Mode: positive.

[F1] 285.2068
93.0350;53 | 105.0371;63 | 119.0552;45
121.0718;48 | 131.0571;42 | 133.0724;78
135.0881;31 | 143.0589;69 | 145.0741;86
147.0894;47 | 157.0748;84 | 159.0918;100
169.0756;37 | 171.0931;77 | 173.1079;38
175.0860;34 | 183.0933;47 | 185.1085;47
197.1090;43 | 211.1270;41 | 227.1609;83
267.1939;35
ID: Low-mass fragments fit 173.1079 C11H13N2+. No confident formula. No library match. Eluted at 3 s.

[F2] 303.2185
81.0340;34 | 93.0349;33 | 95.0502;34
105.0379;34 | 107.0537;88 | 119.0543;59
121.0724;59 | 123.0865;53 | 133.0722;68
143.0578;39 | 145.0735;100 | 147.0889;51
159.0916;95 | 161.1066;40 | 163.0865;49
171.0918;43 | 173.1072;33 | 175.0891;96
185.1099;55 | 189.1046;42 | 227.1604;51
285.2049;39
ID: Low-mass fragments fit 173.1072 C11H13N2+, 171.0918 C11H11N2+, 81.0340 C5H5O+. No confident formula. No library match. Eluted at 7 s.

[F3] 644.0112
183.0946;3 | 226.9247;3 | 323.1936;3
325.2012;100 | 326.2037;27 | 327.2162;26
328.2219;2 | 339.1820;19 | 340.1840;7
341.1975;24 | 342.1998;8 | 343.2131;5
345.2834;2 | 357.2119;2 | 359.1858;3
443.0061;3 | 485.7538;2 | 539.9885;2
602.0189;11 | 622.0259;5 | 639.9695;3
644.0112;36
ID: Reads as inorganic or metal-containing ion. A better scan would help confirm this. Eluted at 8 s.

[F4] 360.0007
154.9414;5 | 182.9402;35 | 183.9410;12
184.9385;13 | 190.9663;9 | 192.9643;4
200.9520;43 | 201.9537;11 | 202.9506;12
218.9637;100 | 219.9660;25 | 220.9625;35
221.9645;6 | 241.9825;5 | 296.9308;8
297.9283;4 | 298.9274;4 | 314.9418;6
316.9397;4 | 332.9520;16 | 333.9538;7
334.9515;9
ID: Reads as inorganic or metal-containing ion. Eluted at 13 s.

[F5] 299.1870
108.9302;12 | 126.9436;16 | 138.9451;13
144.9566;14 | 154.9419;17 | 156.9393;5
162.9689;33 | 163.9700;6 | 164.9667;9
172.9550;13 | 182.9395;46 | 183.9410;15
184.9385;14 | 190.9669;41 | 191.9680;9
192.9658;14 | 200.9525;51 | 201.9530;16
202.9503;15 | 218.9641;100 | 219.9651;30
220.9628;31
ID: Reads as inorganic or metal-containing ion. Eluted at 13 s.

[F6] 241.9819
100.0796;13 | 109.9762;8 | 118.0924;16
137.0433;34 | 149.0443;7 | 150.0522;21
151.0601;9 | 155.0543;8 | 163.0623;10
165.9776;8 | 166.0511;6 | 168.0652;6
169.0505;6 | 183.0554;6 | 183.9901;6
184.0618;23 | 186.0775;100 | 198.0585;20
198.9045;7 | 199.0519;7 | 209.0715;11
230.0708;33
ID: Reads as inorganic or metal-containing ion. A better scan would help confirm this. Eluted at 15 s.

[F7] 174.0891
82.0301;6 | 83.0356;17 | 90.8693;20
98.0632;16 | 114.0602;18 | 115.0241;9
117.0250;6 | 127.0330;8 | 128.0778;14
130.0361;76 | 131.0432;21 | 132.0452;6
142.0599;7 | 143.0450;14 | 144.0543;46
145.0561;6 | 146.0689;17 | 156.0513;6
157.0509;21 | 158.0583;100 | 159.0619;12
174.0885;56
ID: Low-mass fragments fit 143.0450 C5H7N2O3+. No confident formula. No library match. Eluted at 18 s.

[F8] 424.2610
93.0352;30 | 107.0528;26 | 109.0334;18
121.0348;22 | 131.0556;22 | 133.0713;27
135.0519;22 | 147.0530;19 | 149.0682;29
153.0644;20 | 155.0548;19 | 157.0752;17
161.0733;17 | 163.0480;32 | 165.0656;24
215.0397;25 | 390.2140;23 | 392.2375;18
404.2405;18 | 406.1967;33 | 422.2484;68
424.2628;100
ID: No confident formula. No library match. Eluted at 22 s.

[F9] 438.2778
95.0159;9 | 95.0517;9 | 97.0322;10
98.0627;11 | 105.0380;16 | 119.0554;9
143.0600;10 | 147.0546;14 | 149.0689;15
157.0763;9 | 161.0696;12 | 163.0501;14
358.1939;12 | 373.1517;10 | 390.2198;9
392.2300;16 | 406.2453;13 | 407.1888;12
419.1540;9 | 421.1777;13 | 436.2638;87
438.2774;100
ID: Low-mass fragments fit 157.0763 C10H9N2+, 143.0600 C9H7N2+. No confident formula. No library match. Eluted at 24 s.

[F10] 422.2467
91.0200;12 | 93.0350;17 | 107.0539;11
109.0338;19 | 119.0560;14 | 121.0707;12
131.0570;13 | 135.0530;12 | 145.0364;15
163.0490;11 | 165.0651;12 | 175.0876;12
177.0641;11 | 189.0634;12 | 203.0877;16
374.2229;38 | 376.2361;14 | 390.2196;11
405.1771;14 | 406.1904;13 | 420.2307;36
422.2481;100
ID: Precursor loses CH4O to 390.2196. No confident formula. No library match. Eluted at 24 s.

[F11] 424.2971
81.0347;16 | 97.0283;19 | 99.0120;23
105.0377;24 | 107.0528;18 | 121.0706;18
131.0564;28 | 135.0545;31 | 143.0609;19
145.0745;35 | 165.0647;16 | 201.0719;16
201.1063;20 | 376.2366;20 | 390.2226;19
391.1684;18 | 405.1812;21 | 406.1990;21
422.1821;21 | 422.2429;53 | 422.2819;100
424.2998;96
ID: Low-mass fragments fit 143.0609 C9H7N2+, 97.0283 C5H5O2+. No confident formula. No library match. Eluted at 28 s.

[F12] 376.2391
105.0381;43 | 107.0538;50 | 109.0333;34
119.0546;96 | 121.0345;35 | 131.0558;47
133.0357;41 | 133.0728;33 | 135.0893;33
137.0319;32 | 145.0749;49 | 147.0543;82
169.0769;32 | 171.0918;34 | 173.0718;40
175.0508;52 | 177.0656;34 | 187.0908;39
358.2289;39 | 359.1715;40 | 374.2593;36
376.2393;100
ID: Precursor loses H2O to 358.2289. Low-mass fragments fit 171.0918 C11H11N2+. No confident formula. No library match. Eluted at 31 s.

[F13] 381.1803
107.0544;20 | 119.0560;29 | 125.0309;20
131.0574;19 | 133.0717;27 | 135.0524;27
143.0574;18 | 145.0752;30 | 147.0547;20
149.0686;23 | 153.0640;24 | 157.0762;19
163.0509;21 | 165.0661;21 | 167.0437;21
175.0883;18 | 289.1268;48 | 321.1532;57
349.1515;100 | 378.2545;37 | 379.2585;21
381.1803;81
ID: Tentative composition C22H25N2O4+. Eluted at 33 s.

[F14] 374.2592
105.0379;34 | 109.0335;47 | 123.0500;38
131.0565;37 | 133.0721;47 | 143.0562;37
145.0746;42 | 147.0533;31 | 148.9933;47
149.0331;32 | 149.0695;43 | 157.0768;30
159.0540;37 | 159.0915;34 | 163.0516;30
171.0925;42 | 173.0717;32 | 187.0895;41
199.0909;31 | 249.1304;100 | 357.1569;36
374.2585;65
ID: No confident formula. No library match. Eluted at 34 s.

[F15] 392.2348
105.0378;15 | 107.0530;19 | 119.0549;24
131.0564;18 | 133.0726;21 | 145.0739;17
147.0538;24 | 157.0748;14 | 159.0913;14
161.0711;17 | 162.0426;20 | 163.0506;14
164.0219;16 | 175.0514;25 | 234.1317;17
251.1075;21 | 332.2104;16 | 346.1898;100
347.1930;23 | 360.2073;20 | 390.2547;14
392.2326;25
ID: Precursor loses CH4O to 360.2073. No confident formula. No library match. Eluted at 35 s.

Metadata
Organism or sample type: Sarcophyton glaucum
MS platform: maXis
This injection: latitude and longitude as deposited: 7.70 N, 134.56 E; material: soft coral crude extract; strain: S. glaucum clade D; method: C18 reverse phase, ESI positive, maXis; extract: dichloromethane-methanol (1:1)
Dataset: Sarcophyton coral samples from Palau
